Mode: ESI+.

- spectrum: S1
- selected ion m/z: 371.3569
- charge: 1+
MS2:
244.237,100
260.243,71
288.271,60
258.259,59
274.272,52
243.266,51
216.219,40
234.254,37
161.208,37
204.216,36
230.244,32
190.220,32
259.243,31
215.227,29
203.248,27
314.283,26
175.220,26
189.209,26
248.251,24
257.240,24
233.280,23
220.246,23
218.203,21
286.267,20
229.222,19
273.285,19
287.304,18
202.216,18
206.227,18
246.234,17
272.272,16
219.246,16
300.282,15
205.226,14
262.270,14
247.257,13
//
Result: Tentative composition C27H45+. The selected precursor is its M+2 isotope peak. Retention time: 28.3 min.

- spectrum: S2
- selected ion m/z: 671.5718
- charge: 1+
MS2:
303.229,100 "C18H32NaO2+"
671.574,71 "C45H76NaO2+ precursor"
369.351,16 "C27H45+"
304.233,12
161.132,7 "C12H17+"
147.117,6 "C11H15+"
135.117,4 "C10H15+"
175.148,3
149.132,3
109.101,3
//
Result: Tentatively the lipid CE 18:2 (C45H76O2, [M+Na]+). Retention time: 28.3 min.

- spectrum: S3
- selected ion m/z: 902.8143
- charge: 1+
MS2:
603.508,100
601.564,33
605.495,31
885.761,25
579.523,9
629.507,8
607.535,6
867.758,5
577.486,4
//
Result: Tentative composition C57H108NO6+. Some main peaks are unassigned, so the spectrum may be mixed. Retention time: 28.3 min.

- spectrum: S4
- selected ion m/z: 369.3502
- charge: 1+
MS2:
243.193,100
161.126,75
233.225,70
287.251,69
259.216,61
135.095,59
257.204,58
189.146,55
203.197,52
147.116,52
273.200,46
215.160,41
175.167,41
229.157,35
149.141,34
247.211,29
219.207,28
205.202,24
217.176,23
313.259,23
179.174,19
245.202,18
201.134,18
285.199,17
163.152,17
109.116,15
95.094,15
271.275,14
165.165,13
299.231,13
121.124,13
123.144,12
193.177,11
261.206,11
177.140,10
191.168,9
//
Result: Ion formula C27H45+; adduct and structure open. This scan alone may not settle the call. Some main peaks are unassigned, so the spectrum may be mixed. Retention time: 28.3 min.

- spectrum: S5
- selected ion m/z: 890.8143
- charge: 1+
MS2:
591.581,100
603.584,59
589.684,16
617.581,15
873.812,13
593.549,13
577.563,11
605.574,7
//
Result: Tentative composition C56H108NO6+. This scan alone may not settle the call. Retention time: 28.3 min.

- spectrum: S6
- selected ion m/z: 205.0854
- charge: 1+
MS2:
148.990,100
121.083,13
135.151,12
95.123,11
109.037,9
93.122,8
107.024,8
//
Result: Tentative composition C12H13O3+. This scan alone may not settle the call. Some main peaks are unassigned, so the spectrum may be mixed. Retention time: 28.4 min.

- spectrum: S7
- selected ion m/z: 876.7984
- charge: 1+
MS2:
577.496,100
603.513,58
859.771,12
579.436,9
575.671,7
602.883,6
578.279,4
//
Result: Tentative composition C55H106NO6+. Some main peaks are unassigned, so the spectrum may be mixed. Retention time: 28.4 min.

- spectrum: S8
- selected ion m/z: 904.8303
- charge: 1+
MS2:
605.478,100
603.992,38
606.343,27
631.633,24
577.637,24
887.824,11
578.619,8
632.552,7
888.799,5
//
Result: Tentative composition C57H110NO6+. Some main peaks are unassigned, so the spectrum may be mixed. Retention time: 28.5 min.

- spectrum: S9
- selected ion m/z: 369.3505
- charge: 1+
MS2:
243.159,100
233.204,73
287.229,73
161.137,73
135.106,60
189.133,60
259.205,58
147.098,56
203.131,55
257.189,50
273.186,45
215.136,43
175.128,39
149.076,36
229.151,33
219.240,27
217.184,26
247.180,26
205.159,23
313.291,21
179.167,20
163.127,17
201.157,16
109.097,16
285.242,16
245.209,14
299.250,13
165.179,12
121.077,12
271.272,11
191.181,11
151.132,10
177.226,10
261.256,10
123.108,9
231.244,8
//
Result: Tentative composition C27H45+. This scan alone may not settle the call. Some main peaks are unassigned, so the spectrum may be mixed. Retention time: 28.5 min.

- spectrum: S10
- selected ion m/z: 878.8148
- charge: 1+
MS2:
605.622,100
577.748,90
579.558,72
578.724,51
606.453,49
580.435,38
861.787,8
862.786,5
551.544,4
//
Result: Ion formula C55H108NO6+; adduct and structure open. Retention time: 28.5 min.

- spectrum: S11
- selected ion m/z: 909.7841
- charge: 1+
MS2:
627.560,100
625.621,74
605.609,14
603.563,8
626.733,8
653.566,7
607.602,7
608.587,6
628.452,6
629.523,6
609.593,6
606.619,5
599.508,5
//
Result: Ion formula C57H106NaO6+; adduct and structure open. This scan alone may not settle the call. Retention time: 28.6 min.

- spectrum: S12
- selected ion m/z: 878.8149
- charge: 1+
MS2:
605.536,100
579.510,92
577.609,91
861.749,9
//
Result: Tentative composition C55H108NO6+. Retention time: 28.7 min.

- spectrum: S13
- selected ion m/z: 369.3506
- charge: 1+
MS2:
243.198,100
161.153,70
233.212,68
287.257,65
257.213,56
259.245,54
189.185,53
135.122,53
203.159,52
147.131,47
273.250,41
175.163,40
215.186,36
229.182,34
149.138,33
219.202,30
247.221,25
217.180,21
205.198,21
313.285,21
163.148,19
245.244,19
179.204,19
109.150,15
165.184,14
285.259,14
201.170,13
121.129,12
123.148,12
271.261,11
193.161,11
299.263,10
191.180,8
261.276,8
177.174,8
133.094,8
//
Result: Tentative composition C27H45+. This scan alone may not settle the call. Some main peaks are unassigned, so the spectrum may be mixed. Retention time: 28.7 min.

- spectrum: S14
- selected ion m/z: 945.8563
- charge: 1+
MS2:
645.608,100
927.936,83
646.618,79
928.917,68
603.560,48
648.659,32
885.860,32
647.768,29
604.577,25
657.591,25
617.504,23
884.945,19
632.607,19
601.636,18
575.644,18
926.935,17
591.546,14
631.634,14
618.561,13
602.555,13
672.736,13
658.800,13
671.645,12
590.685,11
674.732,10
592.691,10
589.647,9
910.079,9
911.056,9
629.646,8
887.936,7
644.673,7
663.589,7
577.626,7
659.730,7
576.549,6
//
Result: Ion formula C59H113N2O6+; adduct and structure open. This ion alone may not settle the call. Retention time: 28.7 min.

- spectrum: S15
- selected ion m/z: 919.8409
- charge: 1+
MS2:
620.561,100 "C39H74NO4+"
619.589,76
632.573,38 "C41H76O4+•"
592.553,34
591.542,30
604.560,30
902.834,27
603.571,25 "C40H75O3+"
631.575,23 "C40H75N2O3+"
618.622,23
606.569,21
605.571,17
617.553,16 "C40H73O4+"
646.604,14
901.812,10
645.547,9
578.540,7
919.845,7 "C57H111N2O6+ precursor"
577.538,5
621.568,5
622.667,4
//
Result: Tentative composition C57H111N2O6+. This scan alone may not settle the call. Retention time: 28.7 min.

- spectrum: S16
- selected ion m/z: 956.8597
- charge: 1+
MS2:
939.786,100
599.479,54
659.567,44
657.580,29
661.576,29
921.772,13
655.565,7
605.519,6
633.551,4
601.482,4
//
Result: Tentative composition C61H114NO6+. Some main peaks are unassigned, so the spectrum may be mixed. Retention time: 28.8 min.

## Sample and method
Organism: Homo sapiens
Method: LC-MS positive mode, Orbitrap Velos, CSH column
Extract: modified Folch chloroform/methanol
Material: plasma
Project: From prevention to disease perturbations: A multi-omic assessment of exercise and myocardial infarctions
